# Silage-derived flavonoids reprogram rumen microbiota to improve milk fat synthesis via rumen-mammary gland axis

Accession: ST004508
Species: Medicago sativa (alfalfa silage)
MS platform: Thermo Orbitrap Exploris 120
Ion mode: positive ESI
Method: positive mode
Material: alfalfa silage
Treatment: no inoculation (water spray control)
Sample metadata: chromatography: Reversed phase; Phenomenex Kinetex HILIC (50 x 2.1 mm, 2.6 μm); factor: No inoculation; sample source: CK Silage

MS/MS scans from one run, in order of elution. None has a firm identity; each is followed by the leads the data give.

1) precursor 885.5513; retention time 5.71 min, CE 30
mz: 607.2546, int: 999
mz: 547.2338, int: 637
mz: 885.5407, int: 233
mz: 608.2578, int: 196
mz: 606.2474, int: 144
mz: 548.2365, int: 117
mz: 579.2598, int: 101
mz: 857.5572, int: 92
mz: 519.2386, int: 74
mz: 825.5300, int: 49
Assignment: C55H73N4O6+; most likely C55H72N4O6 as [M+H]+. No structure assigned. Class: Tetrapyrroles and derivatives.
Candidates for C55H72N4O6 [M+H]+, with the chance of each: C=CC1=C(C)C2=NC1=CC1=NC(=C(CC)C1=CO)C=c1[nH]c3c(c1C)C(=O)C(C(=O)OC)C=3C1=NC(=C2)C(C)C1CCC(=O)OCC=C(C)CCCC(C)CCCC(C)CCCC(C)C 30%; C=CC1=C(C)C2=NC1=CC1=NC(=CC3=NC4=C(C5=NC(=C2)C(C)C5CCC(=O)OCC=C(C)CCCC(C)CCCC(C)CCCC(C)C)C(O)(C(=O)OC)C(=O)C4=C3C)C(CC)=C1C 7%; C=CC1=C2C=C3N=C(C=c4[nH]c5c(c4C)C(=O)C(C(=O)OC)C=5C4=NC(=CC(=N2)C1=CO)C(C)C4CCC(=O)OCC=C(C)CCCC(C)CCCC(C)CCCC(C)C)C(CC)=C3C 4%; none of these 59%
Peaks: m/z 857.5572 C54H73N4O5+ (loss of CO); m/z 825.5300 C53H69N4O4+ (loss of C2H4O2); m/z 607.2546 C35H35N4O6+; m/z 606.2474 C35H34N4O6+•; m/z 579.2598 C34H35N4O5+; m/z 547.2338 C33H31N4O4+; m/z 519.2386 C32H31N4O3+

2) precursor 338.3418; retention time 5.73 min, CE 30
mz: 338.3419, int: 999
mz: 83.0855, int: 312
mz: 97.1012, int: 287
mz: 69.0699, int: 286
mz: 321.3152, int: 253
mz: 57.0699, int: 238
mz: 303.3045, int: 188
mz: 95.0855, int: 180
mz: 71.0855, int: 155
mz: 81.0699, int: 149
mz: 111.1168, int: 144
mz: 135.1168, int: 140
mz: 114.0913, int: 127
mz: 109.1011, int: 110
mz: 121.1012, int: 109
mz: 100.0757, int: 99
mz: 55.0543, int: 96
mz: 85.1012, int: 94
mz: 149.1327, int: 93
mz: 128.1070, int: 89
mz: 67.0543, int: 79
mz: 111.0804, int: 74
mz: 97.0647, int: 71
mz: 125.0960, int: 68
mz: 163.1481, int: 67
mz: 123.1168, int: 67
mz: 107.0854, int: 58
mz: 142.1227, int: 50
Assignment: C22H44NO+; most likely C22H43NO as [M+H]+. No structure assigned. Class: Fatty Acyls.
Peaks: m/z 338.3419 precursor; m/z 321.3152 C22H41O+ (loss of NH3); m/z 303.3045 C22H39+ (loss of H2O + NH3); m/z 163.1481 C12H19+; m/z 149.1327 C11H17+; m/z 142.1227 C8H16NO+; m/z 135.1168 C10H15+; m/z 128.1070 C7H14NO+; m/z 125.0960 C8H13O+; m/z 123.1168 C9H15+; m/z 121.1012 C9H13+; m/z 114.0913 C6H12NO+; m/z 111.1168 C8H15+; m/z 111.0804 C7H11O+; m/z 109.1011 C8H13+; m/z 107.0854 C8H11+; m/z 100.0757 C5H10NO+; m/z 97.1012 C7H13+; m/z 97.0647 C6H9O+; m/z 95.0855 C7H11+; m/z 85.1012 C6H13+; m/z 83.0855 C6H11+; m/z 81.0699 C6H9+; m/z 71.0855 C5H11+; m/z 69.0699 C5H9+; m/z 67.0543 C5H7+; m/z 57.0699 C4H9+; m/z 55.0543 C4H7+

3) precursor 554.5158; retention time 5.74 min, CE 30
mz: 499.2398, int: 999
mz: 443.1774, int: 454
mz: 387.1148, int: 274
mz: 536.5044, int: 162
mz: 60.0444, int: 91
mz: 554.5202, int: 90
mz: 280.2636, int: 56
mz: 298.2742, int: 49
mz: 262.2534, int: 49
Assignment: Tentative composition C34H68NO4+. This scan alone may not settle the call. Much of the strong signal is not assigned to this ion.

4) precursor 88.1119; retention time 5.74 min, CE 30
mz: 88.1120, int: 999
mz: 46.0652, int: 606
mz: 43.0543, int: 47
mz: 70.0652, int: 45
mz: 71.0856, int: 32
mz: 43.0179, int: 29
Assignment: C5H14N+; most likely C5H13N as [M+H]+. No structure assigned. Class: Organonitrogen compounds. The spectrum may be mixed.
Candidates for C5H13N [M+H]+, with the chance of each: N-ethylpropan-1-amine, CCCNCC 16%; N,N-dimethylpropan-1-amine, CCCN(C)C 8%; N-ethylpropan-2-amine, CCNC(C)C 4%; methanidyl-methyl-propan-2-ylazanium, [CH2-][NH+](C)C(C)C 3%; none of these 69%
Peaks: m/z 88.1120 precursor; m/z 71.0856 C5H11+ (loss of NH3); m/z 46.0652 C2H8N+ (loss of C3H6); m/z 43.0543 C3H7+ (loss of C2H7N)

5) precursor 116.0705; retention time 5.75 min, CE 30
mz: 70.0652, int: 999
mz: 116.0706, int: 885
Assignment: C5H10NO2+; most likely C5H9NO2 as [M+H]+. No structure assigned. Class: Carboxylic acids and derivatives.
Candidates for C5H9NO2 [M+H]+, with the chance of each: Proline, O=C(O)C1CCCN1 34%; none of these 66%
Peaks: m/z 116.0706 precursor; m/z 70.0652 C4H8N+ (loss of CH2O2)

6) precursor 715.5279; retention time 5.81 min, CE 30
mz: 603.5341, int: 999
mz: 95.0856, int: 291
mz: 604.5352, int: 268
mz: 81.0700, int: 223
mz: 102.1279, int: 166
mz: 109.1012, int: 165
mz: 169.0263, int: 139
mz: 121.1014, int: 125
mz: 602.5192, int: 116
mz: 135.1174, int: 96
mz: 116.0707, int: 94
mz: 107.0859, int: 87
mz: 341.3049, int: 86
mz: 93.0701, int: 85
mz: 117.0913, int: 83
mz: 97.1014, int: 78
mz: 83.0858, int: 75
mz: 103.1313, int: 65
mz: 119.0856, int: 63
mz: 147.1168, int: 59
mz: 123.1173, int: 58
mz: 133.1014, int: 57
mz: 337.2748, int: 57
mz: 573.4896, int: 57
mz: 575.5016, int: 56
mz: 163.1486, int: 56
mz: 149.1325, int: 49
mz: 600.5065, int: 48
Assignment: C40H76O8P+; most likely C40H75O8P as [M+H]+. No structure assigned. Class: Glycerophospholipids.
Candidates for C40H75O8P [M+H]+, with the chance of each: CCCCCC=CCC=CCCCCCCCC(=O)OC(COC(=O)CCCCCCCCCCCCCCCCC)COP(=O)(O)OC 30%; CCCCC=CCCCCCCCC(=O)OCC(COP(=O)(O)OC)OC(=O)CCCCCCCCCCCC=CCCCCCCCC 3%; none of these 67%
Peaks: m/z 603.5341 C39H71O4+; m/z 575.5016 C37H67O4+; m/z 573.4896 C37H65O4+; m/z 341.3049 C21H41O3+; m/z 337.2748 C21H37O3+; m/z 169.0263 C4H10O5P+; m/z 163.1486 C12H19+; m/z 149.1325 C11H17+; m/z 147.1168 C11H15+; m/z 135.1174 C10H15+; m/z 133.1014 C10H13+; m/z 123.1173 C9H15+; m/z 121.1014 C9H13+; m/z 119.0856 C9H11+; m/z 117.0913 C6H13O2+; m/z 109.1012 C8H13+; m/z 107.0859 C8H11+; m/z 97.1014 C7H13+; m/z 95.0856 C7H11+; m/z 93.0701 C7H9+; m/z 83.0858 C6H11+; m/z 81.0700 C6H9+

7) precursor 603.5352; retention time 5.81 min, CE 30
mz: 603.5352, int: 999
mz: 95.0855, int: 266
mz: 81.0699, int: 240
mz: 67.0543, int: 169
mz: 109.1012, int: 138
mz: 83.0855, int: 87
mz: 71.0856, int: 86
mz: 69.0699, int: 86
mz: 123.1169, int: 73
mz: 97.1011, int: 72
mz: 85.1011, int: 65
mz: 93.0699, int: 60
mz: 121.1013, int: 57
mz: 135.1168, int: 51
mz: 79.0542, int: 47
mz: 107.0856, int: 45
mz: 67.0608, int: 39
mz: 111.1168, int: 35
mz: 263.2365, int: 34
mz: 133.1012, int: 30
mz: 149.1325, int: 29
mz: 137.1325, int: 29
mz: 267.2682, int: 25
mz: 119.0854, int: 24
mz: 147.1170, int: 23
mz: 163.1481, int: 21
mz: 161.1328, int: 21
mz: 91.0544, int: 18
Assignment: C39H71O4+; most likely C39H72O5 as [M+H-H2O]+. No structure assigned.
Peaks: m/z 603.5352 precursor; m/z 267.2682 C18H35O+; m/z 263.2365 C18H31O+; m/z 163.1481 C12H19+; m/z 161.1328 C12H17+; m/z 149.1325 C11H17+; m/z 147.1170 C11H15+; m/z 137.1325 C10H17+; m/z 135.1168 C10H15+; m/z 133.1012 C10H13+; m/z 123.1169 C9H15+; m/z 121.1013 C9H13+; m/z 119.0854 C9H11+; m/z 111.1168 C8H15+; m/z 109.1012 C8H13+; m/z 107.0856 C8H11+; m/z 97.1011 C7H13+; m/z 95.0855 C7H11+; m/z 93.0699 C7H9+; m/z 91.0544 C7H7+; m/z 85.1011 C6H13+; m/z 83.0855 C6H11+; m/z 81.0699 C6H9+; m/z 79.0542 C6H7+; m/z 71.0856 C5H11+; m/z 69.0699 C5H9+; m/z 67.0543 C5H7+

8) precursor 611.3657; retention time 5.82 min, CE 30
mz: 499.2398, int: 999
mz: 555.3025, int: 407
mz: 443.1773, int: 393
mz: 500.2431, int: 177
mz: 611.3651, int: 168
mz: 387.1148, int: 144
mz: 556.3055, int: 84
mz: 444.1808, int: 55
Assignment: Tentative composition C40H52O3P+. Class: Benzene and substituted derivatives.
Candidates for C40H51O3P [M+H]+, with the chance of each: CC(C)(C)c1ccc(OP(Oc2ccc(-c3ccccc3)cc2)Oc2ccc(C(C)(C)C)cc2C(C)(C)C)c(C(C)(C)C)c1 (in silico) 10%; none of these 90%
Peaks: m/z 611.3651 precursor; m/z 555.3025 C36H44O3P+ (loss of C4H8); m/z 499.2398 C32H36O3P+; m/z 443.1773 C28H28O3P+; m/z 387.1148 C24H20O3P+

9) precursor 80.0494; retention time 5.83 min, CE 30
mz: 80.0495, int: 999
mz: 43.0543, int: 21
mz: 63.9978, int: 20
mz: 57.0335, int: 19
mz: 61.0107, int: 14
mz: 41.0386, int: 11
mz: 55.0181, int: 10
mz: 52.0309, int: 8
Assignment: Tentative composition C5H6N+.

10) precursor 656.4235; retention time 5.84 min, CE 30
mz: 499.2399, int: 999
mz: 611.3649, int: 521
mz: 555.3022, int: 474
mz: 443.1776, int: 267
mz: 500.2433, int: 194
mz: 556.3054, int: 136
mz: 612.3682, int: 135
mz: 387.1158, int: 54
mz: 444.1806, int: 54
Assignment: Mass differences fit C2H7N to 611.3649. No confident formula. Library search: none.

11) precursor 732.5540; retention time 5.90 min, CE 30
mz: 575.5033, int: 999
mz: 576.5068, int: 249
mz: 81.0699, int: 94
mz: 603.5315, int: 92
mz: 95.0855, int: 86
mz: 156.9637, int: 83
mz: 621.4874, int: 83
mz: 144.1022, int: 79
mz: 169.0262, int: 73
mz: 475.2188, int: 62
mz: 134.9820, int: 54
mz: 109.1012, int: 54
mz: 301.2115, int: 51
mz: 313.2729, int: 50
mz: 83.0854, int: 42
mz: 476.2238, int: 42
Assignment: Tentative composition C40H79NO8P+.
Peaks: m/z 575.5033 C37H67O4+; m/z 313.2729 C19H37O3+; m/z 169.0262 C4H10O5P+; m/z 144.1022 C7H14NO2+; m/z 109.1012 C8H13+; m/z 95.0855 C7H11+; m/z 83.0854 C6H11+; m/z 81.0699 C6H9+

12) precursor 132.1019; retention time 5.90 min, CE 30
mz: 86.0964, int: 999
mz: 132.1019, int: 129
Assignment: [M+H]+ of C6H13NO2; probably Leucine, CC(C)CC(N)C(=O)O or a near isomer. Class: Carboxylic acids and derivatives.
Candidates for C6H13NO2 [M+H]+, with the chance of each: Leucine, CC(C)CC(N)C(=O)O 81%; none of these 19%
Peaks: m/z 132.1019 precursor; m/z 86.0964 C5H12N+ (loss of CH2O2)

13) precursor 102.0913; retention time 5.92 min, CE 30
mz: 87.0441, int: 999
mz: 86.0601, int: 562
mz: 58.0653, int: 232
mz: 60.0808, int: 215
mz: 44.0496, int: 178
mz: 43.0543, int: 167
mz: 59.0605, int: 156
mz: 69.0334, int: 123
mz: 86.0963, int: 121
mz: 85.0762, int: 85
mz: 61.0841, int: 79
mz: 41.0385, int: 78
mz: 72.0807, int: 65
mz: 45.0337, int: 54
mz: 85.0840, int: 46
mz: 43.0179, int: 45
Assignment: Composition C5H12NO+; not identified further. May be an in-source fragment. The spectrum may be mixed.

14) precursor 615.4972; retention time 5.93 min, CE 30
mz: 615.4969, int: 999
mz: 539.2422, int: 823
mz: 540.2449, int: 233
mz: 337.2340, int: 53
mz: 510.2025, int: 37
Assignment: Composition C39H67O5+; not identified further. This scan alone may not settle the call. Much of the strong signal is not assigned to this ion.

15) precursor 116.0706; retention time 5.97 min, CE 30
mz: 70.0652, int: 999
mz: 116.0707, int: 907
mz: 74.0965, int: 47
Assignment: C5H10NO2+; most likely C5H9NO2 as [M+H]+. No structure assigned. Class: Carboxylic acids and derivatives.
Candidates for C5H9NO2 [M+H]+, with the chance of each: Proline, O=C(O)C1CCCN1 41%; 2-amino-3-methylbut-3-enoic acid, C=C(C)C(N)C(=O)O 3%; none of these 56%
Peaks: m/z 116.0707 precursor; m/z 70.0652 C4H8N+ (loss of CH2O2)

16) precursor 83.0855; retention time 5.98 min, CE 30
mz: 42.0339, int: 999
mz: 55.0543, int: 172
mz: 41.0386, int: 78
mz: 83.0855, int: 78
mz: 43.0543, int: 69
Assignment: Composition C6H11+; not identified further. Much of the strong signal is not assigned to this ion.

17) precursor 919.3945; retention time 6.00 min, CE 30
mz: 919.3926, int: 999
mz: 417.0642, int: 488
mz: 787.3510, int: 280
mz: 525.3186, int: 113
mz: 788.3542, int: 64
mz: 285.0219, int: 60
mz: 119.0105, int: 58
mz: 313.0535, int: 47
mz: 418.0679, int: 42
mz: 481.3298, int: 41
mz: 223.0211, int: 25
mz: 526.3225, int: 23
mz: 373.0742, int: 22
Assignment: C44H64NaO19+; most likely C44H64O19 as [M+Na]+. No structure assigned.
Peaks: m/z 919.3926 precursor; m/z 787.3510 C39H56NaO15+; m/z 525.3186 C30H46NaO6+; m/z 417.0642 C14H18NaO13+; m/z 373.0742 C13H18NaO11+; m/z 313.0535 C11H14NaO9+; m/z 285.0219 C9H10NaO9+; m/z 223.0211 C8H8NaO6+; m/z 119.0105 C5H4NaO2+
